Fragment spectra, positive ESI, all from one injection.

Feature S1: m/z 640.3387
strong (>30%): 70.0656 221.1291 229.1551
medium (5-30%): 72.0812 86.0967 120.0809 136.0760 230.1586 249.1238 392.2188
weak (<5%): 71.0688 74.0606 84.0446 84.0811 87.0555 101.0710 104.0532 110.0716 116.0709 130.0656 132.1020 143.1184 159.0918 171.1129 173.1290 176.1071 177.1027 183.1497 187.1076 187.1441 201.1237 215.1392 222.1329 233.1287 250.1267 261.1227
Small ions: 86.0967 C5H12N+, 72.0812 C4H10N+, 70.0656 C4H8N+. Possible markers: 86.0967 (leucine or isoleucine immonium), 70.0656 (proline immonium). Retention 173 s.

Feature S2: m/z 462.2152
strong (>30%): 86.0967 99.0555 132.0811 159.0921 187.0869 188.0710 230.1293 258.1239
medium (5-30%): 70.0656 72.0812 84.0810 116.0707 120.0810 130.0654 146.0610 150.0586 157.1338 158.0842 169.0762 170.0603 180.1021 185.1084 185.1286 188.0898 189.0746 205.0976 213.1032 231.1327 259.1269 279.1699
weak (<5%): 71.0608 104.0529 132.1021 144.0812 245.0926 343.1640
[M+H]+ of C25H27N5O4; probably CC(N)C(=O)NC(Cc1c[nH]c2ccccc12)C(=O)NC(Cc1c[nH]c2ccccc12)C(=O)O or a near isomer. Likely class: Polypeptides. Confidence 0.75. Retention 176 s.
Peak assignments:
  70.0656: C4H8N+
  71.0608: C3H7N2+
  72.0812: C4H10N+
  84.0810: C5H10N+
  86.0967: C5H12N+
  99.0555: C4H7N2O+
  116.0707: C5H10NO2+
  130.0654: C9H8N+
  132.0811: C9H10N+
  132.1021: C6H14NO2+
  144.0812: C10H10N+
  146.0610: C9H8NO+
  157.1338: C8H17N2O+
  159.0921: C10H11N2+
  169.0762: C11H9N2+
  170.0603: C11H8NO+
  180.1021: C10H14NO2+
  185.1084: C12H13N2+
  185.1286: C9H17N2O2+
  187.0869: C11H11N2O+
  188.0710: C11H10NO2+
  205.0976: C11H13N2O2+
  213.1032: C13H13N2O+
  230.1293: C13H16N3O+
  245.0926: C13H13N2O3+
  258.1239: C14H16N3O2+
  279.1699: C15H23N2O3+
Candidates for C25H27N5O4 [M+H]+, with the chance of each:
  CC(N)C(=O)NC(Cc1c[nH]c2ccccc12)C(=O)NC(Cc1c[nH]c2ccccc12)C(=O)O, p=0.75
  CC(NC(=O)C(N)Cc1c[nH]c2ccccc12)C(=O)NC(Cc1c[nH]c2ccccc12)C(=O)O, p=0.06
  none of these, p=0.19

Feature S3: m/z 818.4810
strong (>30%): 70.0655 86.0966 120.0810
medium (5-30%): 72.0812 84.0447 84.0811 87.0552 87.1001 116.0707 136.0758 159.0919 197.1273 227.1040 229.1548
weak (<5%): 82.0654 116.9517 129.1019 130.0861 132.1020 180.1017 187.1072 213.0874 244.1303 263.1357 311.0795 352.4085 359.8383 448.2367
Small ions: 116.0707 C5H10NO2+, 87.0552 C3H7N2O+, 86.0966 C5H12N+, 84.0811 C5H10N+, 84.0447 C4H6NO+, 72.0812 C4H10N+, 70.0655 C4H8N+. Possible markers: 86.0966 (leucine or isoleucine immonium), 84.0811 (lysine or pipecolate immonium), 70.0655 (proline immonium). Retention 186 s.

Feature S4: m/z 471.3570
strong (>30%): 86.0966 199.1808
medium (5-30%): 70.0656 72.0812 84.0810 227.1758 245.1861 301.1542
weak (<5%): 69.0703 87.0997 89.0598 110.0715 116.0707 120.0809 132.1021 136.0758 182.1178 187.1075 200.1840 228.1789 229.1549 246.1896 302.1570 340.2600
Ion C24H47N4O5+, likely [M+H]+ of C24H46N4O5; structure open. Confidence 0.81. Retention 187 s.
Peak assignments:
  70.0656: C4H8N+
  72.0812: C4H10N+
  84.0810: C5H10N+
  86.0966: C5H12N+
  199.1808: C11H23N2O+
  227.1758: C12H23N2O2+
  245.1861: C12H25N2O3+

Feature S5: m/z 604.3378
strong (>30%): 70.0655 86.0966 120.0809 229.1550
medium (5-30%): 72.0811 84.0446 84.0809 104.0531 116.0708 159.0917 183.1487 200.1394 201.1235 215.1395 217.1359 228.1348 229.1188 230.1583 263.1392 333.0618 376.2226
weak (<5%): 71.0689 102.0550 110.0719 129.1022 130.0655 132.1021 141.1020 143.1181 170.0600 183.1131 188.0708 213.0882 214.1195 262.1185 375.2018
Small ions: 159.0917 C10H11N2+, 116.0708 C5H10NO2+, 86.0966 C5H12N+, 84.0809 C5H10N+, 84.0446 C4H6NO+, 72.0811 C4H10N+, 70.0655 C4H8N+. Possible markers: 159.0917 (tryptophan immonium), 86.0966 (leucine or isoleucine immonium), 70.0655 (proline immonium). Retention 187 s.

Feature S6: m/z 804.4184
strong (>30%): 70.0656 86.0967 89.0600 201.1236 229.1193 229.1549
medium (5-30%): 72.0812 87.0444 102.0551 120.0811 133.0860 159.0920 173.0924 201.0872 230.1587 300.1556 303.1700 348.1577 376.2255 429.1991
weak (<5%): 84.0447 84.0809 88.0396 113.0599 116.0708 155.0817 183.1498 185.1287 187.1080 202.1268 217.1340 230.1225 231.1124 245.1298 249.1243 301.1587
Small ions: 102.0551 C4H8NO2+, 89.0600 C4H9O2+, 87.0444 C4H7O2+, 86.0967 C5H12N+, 72.0812 C4H10N+, 70.0656 C4H8N+. Possible markers: 89.0600 (polyethylene glycol unit), 86.0967 (leucine or isoleucine immonium), 70.0656 (proline immonium). Retention 189 s.

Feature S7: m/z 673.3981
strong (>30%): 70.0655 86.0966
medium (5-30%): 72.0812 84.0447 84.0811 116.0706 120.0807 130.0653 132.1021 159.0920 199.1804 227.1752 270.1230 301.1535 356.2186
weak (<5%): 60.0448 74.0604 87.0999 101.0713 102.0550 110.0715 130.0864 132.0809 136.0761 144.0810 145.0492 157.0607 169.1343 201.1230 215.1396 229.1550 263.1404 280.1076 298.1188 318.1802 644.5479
Small ions: 130.0653 C9H8N+, 116.0706 C5H10NO2+, 86.0966 C5H12N+, 84.0811 C5H10N+, 84.0447 C4H6NO+, 72.0812 C4H10N+, 70.0655 C4H8N+. Possible markers: 86.0966 (leucine or isoleucine immonium), 70.0655 (proline immonium). Retention 195 s.

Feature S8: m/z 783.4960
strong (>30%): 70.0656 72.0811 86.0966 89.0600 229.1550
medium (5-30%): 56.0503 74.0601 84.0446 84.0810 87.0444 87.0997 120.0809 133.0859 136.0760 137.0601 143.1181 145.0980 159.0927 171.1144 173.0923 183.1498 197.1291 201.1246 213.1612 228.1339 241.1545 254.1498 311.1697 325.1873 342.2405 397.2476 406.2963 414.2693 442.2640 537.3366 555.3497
Small ions: 89.0600 C4H9O2+, 87.0444 C4H7O2+, 86.0966 C5H12N+, 84.0810 C5H10N+, 84.0446 C4H6NO+, 74.0601 C3H8NO+, 72.0811 C4H10N+, 70.0656 C4H8N+, 56.0503 C3H6N+. Possible markers: 89.0600 (polyethylene glycol unit), 86.0966 (leucine or isoleucine immonium), 70.0656 (proline immonium). Retention 196 s.

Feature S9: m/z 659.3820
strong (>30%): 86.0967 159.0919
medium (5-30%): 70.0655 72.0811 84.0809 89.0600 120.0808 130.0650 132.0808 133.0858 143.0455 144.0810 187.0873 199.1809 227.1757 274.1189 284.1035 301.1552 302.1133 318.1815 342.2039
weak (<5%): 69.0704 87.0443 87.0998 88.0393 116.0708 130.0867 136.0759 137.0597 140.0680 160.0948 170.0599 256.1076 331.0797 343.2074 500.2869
Small ions: 144.0810 C10H10N+, 132.0808 C9H10N+, 130.0650 C9H8N+, 89.0600 C4H9O2+, 86.0967 C5H12N+, 84.0809 C5H10N+, 72.0811 C4H10N+, 70.0655 C4H8N+. Possible markers: 86.0967 (leucine or isoleucine immonium), 70.0655 (proline immonium). Retention 198 s.

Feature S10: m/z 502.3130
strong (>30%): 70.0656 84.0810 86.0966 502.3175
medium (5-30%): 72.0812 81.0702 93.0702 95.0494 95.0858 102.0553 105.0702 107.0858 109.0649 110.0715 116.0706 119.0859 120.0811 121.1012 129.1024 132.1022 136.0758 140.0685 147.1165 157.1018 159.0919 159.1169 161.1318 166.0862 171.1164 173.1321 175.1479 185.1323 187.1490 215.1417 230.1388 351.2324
Tentative formulas, best first: C22H49NO9P+ (95% of fragment height); C29H44NO6+ (95% of fragment height). Small ions: 159.1169 C12H15+, 157.1018 C12H13+, 147.1165 C11H15+, 121.1012 C9H13+, 119.0859 C9H11+, 116.0706 C5H10NO2+, 107.0858 C8H11+, 105.0702 C8H9+, 102.0553 C4H8NO2+, 95.0858 C7H11+, 93.0702 C7H9+, 86.0966 C5H12N+, 84.0810 C5H10N+, 81.0702 C6H9+, 72.0812 C4H10N+, 70.0656 C4H8N+. Possible markers: 86.0966 (leucine or isoleucine immonium), 84.0810 (lysine or pipecolate immonium), 70.0656 (proline immonium). Retention 199 s.

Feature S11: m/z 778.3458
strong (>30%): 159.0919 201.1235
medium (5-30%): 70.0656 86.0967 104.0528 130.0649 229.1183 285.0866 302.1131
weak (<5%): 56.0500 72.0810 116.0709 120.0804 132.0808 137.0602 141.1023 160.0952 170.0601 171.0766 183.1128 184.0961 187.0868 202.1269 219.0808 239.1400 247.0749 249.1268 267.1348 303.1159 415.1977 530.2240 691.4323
Small ions: 130.0649 C9H8N+, 86.0967 C5H12N+, 70.0656 C4H8N+. Possible markers: 86.0967 (leucine or isoleucine immonium). Retention 199 s.

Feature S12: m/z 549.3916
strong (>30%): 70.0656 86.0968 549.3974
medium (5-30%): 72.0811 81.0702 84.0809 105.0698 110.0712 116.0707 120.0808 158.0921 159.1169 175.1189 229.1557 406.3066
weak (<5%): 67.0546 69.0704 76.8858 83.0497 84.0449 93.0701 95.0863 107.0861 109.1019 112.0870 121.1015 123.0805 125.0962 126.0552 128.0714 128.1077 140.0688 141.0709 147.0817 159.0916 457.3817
Small ions: 159.1169 C12H15+, 159.0916 C10H11N2+, 141.0709 C11H9+, 128.1077 C7H14NO+, 128.0714 C6H10NO2+, 121.1015 C9H13+, 116.0707 C5H10NO2+, 109.1019 C8H13+, 107.0861 C8H11+, 105.0698 C8H9+, 95.0863 C7H11+, 93.0701 C7H9+, 86.0968 C5H12N+, 84.0809 C5H10N+, 84.0449 C4H6NO+, 81.0702 C6H9+, 72.0811 C4H10N+, 70.0656 C4H8N+, 69.0704 C5H9+, 67.0546 C5H7+. Possible markers: 86.0968 (leucine or isoleucine immonium), 84.0809 (lysine or pipecolate immonium), 70.0656 (proline immonium). Retention 209 s.

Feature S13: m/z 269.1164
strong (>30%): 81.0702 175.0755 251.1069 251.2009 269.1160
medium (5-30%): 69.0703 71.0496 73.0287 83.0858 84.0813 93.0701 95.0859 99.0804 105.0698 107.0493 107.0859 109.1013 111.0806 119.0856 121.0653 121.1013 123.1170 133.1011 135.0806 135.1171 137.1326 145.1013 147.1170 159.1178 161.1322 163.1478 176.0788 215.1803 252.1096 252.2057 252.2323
Best ion formula, uncertain: C17H17O3+. Confidence 0.82. Retention 214 s.
Peak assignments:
  69.0703: C5H9+
  71.0496: C4H7O+
  73.0287: C3H5O2+
  81.0702: C6H9+
  83.0858: C6H11+
  93.0701: C7H9+
  95.0859: C7H11+
  99.0804: C6H11O+
  105.0698: C8H9+
  107.0493: C7H7O+
  107.0859: C8H11+
  111.0806: C7H11O+
  119.0856: C9H11+
  121.0653: C8H9O+
  121.1013: C9H13+
  133.1011: C10H13+
  135.0806: C9H11O+
  145.1013: C11H13+
  175.0755: C11H11O2+ (loss of C6H6O)
  251.1069: C17H15O2+ (loss of H2O)
  269.1160: C17H17O3+ precursor
Candidates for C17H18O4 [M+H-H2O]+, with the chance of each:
  Diphenolic acid, CC(CCC(=O)O)(c1ccc(O)cc1)c1ccc(O)cc1, p=0.30
  none of these, p=0.70

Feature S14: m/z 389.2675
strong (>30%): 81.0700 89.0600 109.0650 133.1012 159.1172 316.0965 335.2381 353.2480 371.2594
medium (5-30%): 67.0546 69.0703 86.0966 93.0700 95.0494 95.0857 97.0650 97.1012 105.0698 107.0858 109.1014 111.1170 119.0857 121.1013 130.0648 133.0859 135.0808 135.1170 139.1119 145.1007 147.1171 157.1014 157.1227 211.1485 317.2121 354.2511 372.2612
Precursor loses H2O to 371.2594, 2 H2O to 353.2480, 3 H2O to 335.2381. Small ions: 159.1172 C12H15+, 157.1014 C12H13+, 147.1171 C11H15+, 135.1170 C10H15+, 133.1012 C10H13+, 130.0648 C9H8N+, 121.1013 C9H13+, 119.0857 C9H11+, 111.1170 C8H15+, 109.1014 C8H13+, 107.0858 C8H11+, 105.0698 C8H9+, 97.1012 C7H13+, 95.0857 C7H11+, 93.0700 C7H9+, 89.0600 C4H9O2+, 86.0966 C5H12N+, 81.0700 C6H9+, 69.0703 C5H9+, 67.0546 C5H7+. Possible markers: 130.0648 (indole methylene), 89.0600 (polyethylene glycol unit), 86.0966 (leucine or isoleucine immonium). Retention 226 s.

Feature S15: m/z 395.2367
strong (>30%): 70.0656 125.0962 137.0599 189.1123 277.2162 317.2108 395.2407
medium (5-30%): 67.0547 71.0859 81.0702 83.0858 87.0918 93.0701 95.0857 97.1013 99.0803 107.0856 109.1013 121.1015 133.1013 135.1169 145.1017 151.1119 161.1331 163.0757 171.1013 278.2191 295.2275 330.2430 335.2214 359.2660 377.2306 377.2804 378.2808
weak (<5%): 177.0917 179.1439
Small ions: 161.1331 C12H17+, 145.1017 C11H13+, 135.1169 C10H15+, 133.1013 C10H13+, 121.1015 C9H13+, 109.1013 C8H13+, 107.0856 C8H11+, 97.1013 C7H13+, 95.0857 C7H11+, 93.0701 C7H9+, 87.0918 C4H11N2+, 83.0858 C6H11+, 81.0702 C6H9+, 71.0859 C5H11+, 70.0656 C4H8N+, 67.0547 C5H7+. Possible markers: 70.0656 (proline immonium). Retention 228 s.

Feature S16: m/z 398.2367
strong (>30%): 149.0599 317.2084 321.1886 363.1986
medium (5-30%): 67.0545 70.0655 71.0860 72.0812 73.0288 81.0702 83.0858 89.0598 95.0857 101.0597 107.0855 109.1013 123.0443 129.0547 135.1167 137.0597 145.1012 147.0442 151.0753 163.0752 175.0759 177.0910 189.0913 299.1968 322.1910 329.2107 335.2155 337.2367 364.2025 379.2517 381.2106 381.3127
Precursor loses NH3 to 381.2106, H2O + NH3 to 363.1986. Small ions: 145.1012 C11H13+, 135.1167 C10H15+, 109.1013 C8H13+, 107.0855 C8H11+, 95.0857 C7H11+, 89.0598 C4H9O2+, 83.0858 C6H11+, 81.0702 C6H9+, 73.0288 C3H5O2+, 72.0812 C4H10N+, 71.0860 C5H11+, 70.0655 C4H8N+, 67.0545 C5H7+. Possible markers: 70.0655 (proline immonium). Retention 228 s.

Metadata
Organism or sample type: Mus musculus
Instrument: Q Exactive
Sample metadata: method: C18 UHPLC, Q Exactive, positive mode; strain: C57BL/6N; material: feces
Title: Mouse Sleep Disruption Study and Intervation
